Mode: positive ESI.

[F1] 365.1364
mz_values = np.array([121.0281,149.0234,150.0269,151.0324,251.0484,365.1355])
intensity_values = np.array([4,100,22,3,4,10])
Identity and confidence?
Tentative formulas, best first: C14H25N2O7S+ 0.10. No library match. It comes off at 468 s.

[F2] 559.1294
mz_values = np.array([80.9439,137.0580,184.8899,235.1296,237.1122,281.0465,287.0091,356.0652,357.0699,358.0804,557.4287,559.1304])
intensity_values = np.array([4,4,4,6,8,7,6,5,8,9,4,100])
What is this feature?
Tentative composition C25H27N4O7S2+. This scan alone may not settle the call. It comes off at 511 s.
Candidates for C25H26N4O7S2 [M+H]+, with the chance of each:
  COc1cccc(C=NNC(=O)C2CN(S(=O)(=O)c3ccccc3)CCN2S(=O)(=O)c2ccccc2)c1O (0.22)
  COc1cc(C=NNC(=O)C2CN(S(=O)(=O)c3ccccc3)CCN2S(=O)(=O)c2ccccc2)ccc1O (0.06)
  something else (0.72)
Peak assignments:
  137.0580: C6H7N3O+•
  237.1122: C13H17O4+
  559.1304: precursor

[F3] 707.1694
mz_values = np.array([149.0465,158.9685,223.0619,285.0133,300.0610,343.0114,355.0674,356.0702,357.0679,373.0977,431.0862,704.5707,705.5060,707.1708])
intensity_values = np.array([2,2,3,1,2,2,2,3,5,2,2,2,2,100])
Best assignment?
Likely siloxane background ion. This scan alone may not settle the call. It comes off at 574 s.

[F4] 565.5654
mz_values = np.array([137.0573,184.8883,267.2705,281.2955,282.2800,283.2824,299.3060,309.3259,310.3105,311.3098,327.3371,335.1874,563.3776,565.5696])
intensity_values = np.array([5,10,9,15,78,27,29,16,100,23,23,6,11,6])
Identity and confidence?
Likely N-[2-(hexadecanoylamino)ethyl]octadecanamide, CCCCCCCCCCCCCCCCCC(=O)NCCNC(=O)CCCCCCCCCCCCCCC or a close isomer (C36H72N2O2, [M+H]+). It comes off at 589 s.
Candidates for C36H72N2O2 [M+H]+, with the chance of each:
  N-[2-(hexadecanoylamino)ethyl]octadecanamide, CCCCCCCCCCCCCCCCCC(=O)NCCNC(=O)CCCCCCCCCCCCCCC (0.72)
  something else (0.28)
Peak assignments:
  281.2955: C18H37N2+
  282.2800: C18H36NO+
  299.3060: C18H39N2O+
  309.3259: C20H41N2+
  310.3105: C20H40NO+
  327.3371: C20H43N2O+
  565.5696: precursor

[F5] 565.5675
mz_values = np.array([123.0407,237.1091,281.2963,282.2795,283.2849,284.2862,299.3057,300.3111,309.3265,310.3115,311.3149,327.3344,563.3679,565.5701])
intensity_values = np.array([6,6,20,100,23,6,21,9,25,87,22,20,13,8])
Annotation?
Tentative composition C36H73N2O2+. The call may need more than this one scan. It comes off at 591 s.
Candidates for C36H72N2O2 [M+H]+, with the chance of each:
  N-[2-(hexadecanoylamino)ethyl]octadecanamide, CCCCCCCCCCCCCCCCCC(=O)NCCNC(=O)CCCCCCCCCCCCCCC (0.11)
  CCCCCCCCCCCCCCCC(=O)NCCN(CC)C(=O)CCCCCCCCCCCCCCC (in silico) (0.05)
  something else (0.84)
Peak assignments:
  281.2963: C18H37N2+
  282.2795: C18H36NO+
  299.3057: C18H39N2O+
  309.3265: C20H41N2+
  310.3115: C20H40NO+
  565.5701: precursor

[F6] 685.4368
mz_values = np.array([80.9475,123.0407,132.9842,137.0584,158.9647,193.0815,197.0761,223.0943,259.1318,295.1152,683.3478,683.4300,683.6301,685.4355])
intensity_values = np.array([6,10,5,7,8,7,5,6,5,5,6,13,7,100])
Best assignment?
Composition C42H63NaO4P+; not identified further. Another ion of the same compound would help confirm this. It comes off at 671 s.

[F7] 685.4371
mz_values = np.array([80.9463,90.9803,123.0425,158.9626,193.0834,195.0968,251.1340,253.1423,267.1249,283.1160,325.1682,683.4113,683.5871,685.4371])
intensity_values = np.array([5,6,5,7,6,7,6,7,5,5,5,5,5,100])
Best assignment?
Tentative composition C42H63NaO4P+. This scan alone may not settle the call. It comes off at 675 s.

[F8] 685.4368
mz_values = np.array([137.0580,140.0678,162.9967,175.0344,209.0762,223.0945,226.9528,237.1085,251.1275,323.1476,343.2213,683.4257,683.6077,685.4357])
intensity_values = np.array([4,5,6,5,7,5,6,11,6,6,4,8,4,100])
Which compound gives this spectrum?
Tentative composition C42H63NaO4P+. This scan alone may not settle the call. It comes off at 677 s.

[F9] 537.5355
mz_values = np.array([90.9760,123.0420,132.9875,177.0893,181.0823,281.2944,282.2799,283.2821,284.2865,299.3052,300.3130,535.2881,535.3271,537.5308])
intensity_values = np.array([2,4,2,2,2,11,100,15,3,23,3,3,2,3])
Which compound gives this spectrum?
C34H69N2O2+; most likely C34H68N2O2 as [M+H]+. No structure assigned. This scan alone may not settle the call. It comes off at 691 s.
Candidates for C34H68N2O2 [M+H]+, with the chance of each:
  N-[2-(hexadecanoylamino)ethyl]hexadecanamide, CCCCCCCCCCCCCCCC(=O)NCCNC(=O)CCCCCCCCCCCCCCC (0.32)
  2-hexyl-N-[2-(2-hexyldecanoylamino)ethyl]decanamide, CCCCCCCCC(CCCCCC)C(=O)NCCNC(=O)C(CCCCCC)CCCCCCCC (0.05)
  something else (0.63)
Peak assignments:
  281.2944: C18H37N2+
  282.2799: C18H36NO+
  299.3052: C18H39N2O+
  537.5308: precursor

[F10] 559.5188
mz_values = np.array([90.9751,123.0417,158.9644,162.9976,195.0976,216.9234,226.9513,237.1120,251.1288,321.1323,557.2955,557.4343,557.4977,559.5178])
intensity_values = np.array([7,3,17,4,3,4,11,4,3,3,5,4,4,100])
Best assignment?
Likely inorganic or metal-containing ion. It comes off at 701 s.

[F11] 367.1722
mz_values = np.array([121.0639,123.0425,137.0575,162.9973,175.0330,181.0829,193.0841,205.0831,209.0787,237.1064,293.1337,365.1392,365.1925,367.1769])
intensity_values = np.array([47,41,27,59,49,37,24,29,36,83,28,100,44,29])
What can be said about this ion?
Tentative composition C17H28NaO7+. This scan alone may not settle the call. It comes off at 704 s.

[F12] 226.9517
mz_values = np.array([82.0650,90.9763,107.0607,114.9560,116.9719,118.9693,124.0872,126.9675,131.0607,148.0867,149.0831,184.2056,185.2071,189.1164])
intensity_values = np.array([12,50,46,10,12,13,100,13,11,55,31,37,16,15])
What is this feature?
Likely inorganic or metal-containing ion. This scan alone may not settle the call. It comes off at 732 s.

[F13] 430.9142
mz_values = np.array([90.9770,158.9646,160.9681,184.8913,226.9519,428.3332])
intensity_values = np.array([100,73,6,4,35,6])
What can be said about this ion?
Reads as salt cluster ion (C6H6O12Na7+). It comes off at 732 s.

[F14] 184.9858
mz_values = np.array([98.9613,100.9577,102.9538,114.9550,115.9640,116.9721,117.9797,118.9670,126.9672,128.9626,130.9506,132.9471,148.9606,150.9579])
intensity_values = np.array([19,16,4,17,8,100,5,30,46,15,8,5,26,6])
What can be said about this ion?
Likely inorganic or metal-containing ion. It comes off at 734 s.

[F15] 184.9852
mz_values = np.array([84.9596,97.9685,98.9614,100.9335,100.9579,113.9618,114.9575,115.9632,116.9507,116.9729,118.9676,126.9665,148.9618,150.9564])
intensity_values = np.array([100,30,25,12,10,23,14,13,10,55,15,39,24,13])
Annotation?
Likely inorganic or metal-containing ion. It comes off at 739 s.

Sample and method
MS platform: maXis
Study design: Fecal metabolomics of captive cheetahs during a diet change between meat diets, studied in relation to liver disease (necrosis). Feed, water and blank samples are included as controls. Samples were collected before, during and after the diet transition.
Run type: blank
Method: C18 positive ESI maXis
Dataset: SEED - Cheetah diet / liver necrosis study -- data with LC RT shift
